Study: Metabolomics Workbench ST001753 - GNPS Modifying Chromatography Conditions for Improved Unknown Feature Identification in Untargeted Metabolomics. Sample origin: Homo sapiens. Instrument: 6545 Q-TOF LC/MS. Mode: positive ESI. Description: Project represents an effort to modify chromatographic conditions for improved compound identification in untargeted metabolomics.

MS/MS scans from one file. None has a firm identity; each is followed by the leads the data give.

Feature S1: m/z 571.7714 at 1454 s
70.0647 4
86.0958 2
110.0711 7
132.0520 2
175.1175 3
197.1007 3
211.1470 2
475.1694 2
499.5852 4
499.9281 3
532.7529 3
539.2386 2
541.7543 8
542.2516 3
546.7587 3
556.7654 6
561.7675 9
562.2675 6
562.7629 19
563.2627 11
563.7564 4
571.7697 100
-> Small ions: 110.0711 C5H8N3+, 86.0958 C5H12N+, 70.0647 C4H8N+.

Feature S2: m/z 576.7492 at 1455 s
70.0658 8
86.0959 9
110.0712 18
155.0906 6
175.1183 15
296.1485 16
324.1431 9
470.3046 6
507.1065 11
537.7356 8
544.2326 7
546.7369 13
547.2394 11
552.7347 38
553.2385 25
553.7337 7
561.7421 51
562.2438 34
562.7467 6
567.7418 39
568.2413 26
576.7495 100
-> Neutral losses: CH2O to 546.7369. Small ions: 110.0712 C5H8N3+, 86.0959 C5H12N+.

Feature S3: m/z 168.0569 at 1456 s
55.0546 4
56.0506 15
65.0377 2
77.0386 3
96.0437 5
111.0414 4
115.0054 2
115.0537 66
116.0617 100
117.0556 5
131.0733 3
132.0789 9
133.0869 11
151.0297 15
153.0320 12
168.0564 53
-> Neutral losses: NH3 to 151.0297. Ion formula probably C9H11ClN+. This spectrum alone may not be enough to confirm it. Confidence 0.72.

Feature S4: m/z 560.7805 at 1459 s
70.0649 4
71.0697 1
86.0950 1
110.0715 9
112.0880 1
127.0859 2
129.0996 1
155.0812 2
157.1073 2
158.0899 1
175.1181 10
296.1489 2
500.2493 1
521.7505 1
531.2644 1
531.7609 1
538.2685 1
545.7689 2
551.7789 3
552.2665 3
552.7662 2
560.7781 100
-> Small ions: 155.0812 C7H11N2O2+, 70.0649 C4H8N+.

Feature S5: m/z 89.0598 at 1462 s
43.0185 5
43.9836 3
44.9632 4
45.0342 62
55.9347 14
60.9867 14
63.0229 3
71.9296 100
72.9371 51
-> Ion formula probably C4H9O2+. Some main peaks are unassigned, so the spectrum may be mixed.

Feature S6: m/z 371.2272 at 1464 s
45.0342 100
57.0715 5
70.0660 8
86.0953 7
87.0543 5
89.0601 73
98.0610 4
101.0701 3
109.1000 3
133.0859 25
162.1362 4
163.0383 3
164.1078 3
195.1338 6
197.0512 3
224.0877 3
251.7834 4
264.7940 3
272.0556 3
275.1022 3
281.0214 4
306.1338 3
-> Ion formula probably C16H35O9+. Confidence 0.69.

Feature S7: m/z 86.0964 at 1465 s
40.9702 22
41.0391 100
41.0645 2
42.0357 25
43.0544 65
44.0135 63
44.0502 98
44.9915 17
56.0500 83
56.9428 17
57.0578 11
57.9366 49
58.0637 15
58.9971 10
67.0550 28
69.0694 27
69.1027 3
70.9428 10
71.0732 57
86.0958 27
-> Neutral losses: NH3 to 69.0694, C3H6 to 44.0502, C2H7N to 41.0391. Ion formula probably C5H12N+. This spectrum alone may not be enough to confirm it. Confidence 0.69.

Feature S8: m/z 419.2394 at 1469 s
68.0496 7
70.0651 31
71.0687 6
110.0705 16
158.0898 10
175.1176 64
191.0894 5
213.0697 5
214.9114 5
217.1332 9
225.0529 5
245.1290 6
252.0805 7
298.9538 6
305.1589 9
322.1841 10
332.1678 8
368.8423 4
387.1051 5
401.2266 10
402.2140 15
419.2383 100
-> Ion C20H31N6O4+, likely [M+H]+ of C20H30N6O4; structure open. Confidence 0.77.
Structure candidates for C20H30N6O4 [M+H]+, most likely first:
  0.38 prolylphenylalanylarginine, NC(N)=NCCCC(NC(=O)C(Cc1ccccc1)NC(=O)C1CCCN1)C(=O)O
  0.04 CC(Nc1ccccc1)C(=O)N1CCCC1C(=O)NC(CCCN=C(N)N)C(=O)O
  0.58 none of these

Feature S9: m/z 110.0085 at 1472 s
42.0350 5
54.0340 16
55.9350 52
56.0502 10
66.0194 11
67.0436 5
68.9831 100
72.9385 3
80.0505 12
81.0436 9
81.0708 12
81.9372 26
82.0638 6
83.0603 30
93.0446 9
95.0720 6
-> Likely inorganic or metal-containing ion. Confidence 0.80.

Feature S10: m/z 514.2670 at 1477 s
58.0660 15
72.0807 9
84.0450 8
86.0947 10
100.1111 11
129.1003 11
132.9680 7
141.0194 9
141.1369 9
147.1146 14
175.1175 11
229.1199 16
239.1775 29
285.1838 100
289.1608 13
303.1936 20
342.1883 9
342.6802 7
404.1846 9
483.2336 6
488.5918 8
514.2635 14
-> Small ions: 72.0807 C4H10N+.

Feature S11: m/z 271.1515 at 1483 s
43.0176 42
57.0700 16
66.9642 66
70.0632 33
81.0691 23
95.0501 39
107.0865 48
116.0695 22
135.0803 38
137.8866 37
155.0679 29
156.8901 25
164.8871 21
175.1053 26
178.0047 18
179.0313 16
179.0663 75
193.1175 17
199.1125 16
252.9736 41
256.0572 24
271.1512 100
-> Small ions: 81.0691 C6H9+, 57.0700 C4H9+, 43.0176 C2H3O+.

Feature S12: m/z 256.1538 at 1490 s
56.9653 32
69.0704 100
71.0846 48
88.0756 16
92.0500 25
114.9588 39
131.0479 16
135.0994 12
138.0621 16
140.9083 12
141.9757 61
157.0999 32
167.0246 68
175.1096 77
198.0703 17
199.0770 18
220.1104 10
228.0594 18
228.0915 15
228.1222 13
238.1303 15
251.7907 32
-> Neutral losses: C2H4 to 228.1222. Small ions: 88.0756 C4H10NO+.

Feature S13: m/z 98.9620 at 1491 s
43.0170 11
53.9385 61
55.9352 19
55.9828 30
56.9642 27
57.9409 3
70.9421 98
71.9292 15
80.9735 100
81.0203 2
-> Likely inorganic or metal-containing ion. Confidence 0.80.

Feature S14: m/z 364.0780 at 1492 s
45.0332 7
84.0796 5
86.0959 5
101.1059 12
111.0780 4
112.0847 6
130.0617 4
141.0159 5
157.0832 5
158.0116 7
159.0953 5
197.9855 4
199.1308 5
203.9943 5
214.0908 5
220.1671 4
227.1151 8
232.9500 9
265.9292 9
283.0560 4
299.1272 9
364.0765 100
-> Small ions: 86.0959 C5H12N+, 45.0332 C2H5O+.

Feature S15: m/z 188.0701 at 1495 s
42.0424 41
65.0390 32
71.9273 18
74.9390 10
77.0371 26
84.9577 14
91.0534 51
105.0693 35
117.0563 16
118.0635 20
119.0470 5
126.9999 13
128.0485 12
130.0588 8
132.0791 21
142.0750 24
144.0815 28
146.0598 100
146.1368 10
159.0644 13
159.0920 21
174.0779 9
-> Neutral losses: C2H2O to 146.0598, C2H4O2 to 128.0485. The ion is C11H10NO2+.

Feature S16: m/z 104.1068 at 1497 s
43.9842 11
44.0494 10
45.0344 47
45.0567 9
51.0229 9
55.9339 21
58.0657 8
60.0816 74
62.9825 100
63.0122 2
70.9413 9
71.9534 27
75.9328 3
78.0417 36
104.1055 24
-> Neutral losses: C3H9N to 45.0344. Ion formula probably C5H14NO+. This spectrum alone may not be enough to confirm it. Some main peaks are unassigned, so the spectrum may be mixed.

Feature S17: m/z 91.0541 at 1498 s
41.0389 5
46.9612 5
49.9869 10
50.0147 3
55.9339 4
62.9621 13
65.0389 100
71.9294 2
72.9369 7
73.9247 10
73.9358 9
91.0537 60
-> Ion formula probably C7H7+. Possibly formed in the source. Confidence 0.89.

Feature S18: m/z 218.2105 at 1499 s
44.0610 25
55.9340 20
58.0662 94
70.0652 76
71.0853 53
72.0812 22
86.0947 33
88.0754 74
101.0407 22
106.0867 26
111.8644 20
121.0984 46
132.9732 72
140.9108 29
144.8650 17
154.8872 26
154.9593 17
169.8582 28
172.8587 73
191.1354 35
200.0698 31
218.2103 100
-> Ion formula probably C12H28NO2+. This scan alone may not settle the call.

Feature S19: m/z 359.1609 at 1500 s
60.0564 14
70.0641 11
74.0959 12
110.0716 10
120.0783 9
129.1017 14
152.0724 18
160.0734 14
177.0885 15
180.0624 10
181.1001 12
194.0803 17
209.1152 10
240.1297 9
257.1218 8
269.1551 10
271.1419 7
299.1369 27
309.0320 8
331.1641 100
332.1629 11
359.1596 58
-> Small ions: 129.1017 C6H13N2O+, 74.0959 C4H12N+.

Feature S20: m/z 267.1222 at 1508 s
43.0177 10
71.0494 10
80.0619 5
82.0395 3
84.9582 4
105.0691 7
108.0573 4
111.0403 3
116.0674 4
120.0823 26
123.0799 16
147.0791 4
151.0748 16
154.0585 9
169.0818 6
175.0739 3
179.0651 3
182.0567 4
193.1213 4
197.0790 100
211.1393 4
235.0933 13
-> Small ions: 123.0799 C8H11O+, 105.0691 C8H9+, 71.0494 C4H7O+, 43.0177 C2H3O+.

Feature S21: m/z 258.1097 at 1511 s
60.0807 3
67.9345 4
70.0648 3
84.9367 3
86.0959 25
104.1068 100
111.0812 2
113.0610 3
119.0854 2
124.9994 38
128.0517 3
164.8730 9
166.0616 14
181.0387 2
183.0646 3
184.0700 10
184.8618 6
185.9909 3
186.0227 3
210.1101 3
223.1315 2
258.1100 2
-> Small ions: 104.1068 C5H14NO+, 86.0959 C5H12N+. Candidate ion formulas, none certain: C8H21NO6P+ (score 0.41, explains 54%). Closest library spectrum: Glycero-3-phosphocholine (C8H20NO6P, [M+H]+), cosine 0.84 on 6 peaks; too weak to name it.

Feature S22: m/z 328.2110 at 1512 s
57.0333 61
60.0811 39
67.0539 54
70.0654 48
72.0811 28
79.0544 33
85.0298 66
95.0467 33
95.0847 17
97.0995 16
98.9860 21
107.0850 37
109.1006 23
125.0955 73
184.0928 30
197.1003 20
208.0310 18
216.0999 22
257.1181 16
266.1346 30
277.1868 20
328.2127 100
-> Ion formula probably C17H30NO5+. Confidence 0.82.
